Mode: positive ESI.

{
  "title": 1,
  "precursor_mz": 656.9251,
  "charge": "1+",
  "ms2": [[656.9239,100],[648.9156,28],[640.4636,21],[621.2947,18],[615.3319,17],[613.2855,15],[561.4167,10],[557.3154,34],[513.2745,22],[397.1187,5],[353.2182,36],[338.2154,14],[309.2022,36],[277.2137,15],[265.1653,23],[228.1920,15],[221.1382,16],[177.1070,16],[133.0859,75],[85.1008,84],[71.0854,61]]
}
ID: By mass alone: 85.1008 C6H13+, 71.0854 C5H11+. RT = 193 s

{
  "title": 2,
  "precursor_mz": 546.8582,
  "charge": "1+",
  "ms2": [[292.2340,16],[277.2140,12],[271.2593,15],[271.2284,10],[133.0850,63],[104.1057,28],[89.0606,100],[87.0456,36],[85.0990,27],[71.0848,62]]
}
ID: By mass alone: 89.0606 C4H9O2+, 71.0848 C5H11+. RT = 195 s

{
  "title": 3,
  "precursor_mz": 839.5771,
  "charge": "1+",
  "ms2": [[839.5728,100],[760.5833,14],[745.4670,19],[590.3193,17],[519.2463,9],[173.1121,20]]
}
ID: Best ion formula, uncertain: C41H84NaO15+. Another ion of the same compound would help confirm this. RT = 198 s

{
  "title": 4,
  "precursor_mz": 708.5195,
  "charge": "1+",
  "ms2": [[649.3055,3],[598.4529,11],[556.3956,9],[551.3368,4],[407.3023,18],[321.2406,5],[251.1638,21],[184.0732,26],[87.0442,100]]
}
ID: Candidate ion formulas, none certain: C37H75NO9P+, score 0.27. By mass alone: 87.0442 C4H7O2+. RT = 213 s

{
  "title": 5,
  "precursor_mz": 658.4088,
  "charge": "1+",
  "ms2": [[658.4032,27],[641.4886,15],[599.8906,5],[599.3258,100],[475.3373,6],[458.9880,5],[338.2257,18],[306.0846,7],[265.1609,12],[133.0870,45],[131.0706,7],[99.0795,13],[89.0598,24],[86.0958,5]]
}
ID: By mass alone: 131.0706 C6H11O3+, 89.0598 C4H9O2+. RT = 227 s

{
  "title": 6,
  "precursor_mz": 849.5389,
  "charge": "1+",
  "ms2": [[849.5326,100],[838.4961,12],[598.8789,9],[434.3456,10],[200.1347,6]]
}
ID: Best ion formula, uncertain: C42H82KO14+. Another ion of the same compound would help confirm this. RT = 241 s

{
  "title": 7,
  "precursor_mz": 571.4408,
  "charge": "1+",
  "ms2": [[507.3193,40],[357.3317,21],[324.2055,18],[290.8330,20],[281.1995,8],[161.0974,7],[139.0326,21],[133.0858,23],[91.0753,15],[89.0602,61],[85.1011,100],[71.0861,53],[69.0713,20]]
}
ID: By mass alone: 91.0753 C4H11O2+, 89.0602 C4H9O2+, 85.1011 C6H13+, 71.0861 C5H11+. RT = 276 s

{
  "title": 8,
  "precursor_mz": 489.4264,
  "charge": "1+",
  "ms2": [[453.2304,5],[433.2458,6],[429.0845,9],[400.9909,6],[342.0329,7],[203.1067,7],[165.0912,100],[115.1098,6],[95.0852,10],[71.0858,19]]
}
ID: By mass alone: 95.0852 C7H11+, 71.0858 C5H11+. RT = 306 s

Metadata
MS platform: 6560 Q-TOF LC/MS
Study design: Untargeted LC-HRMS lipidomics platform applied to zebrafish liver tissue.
Sample: run type: pooled QC
Dataset: Lipidomics of zebrafish liver tissues
Accession: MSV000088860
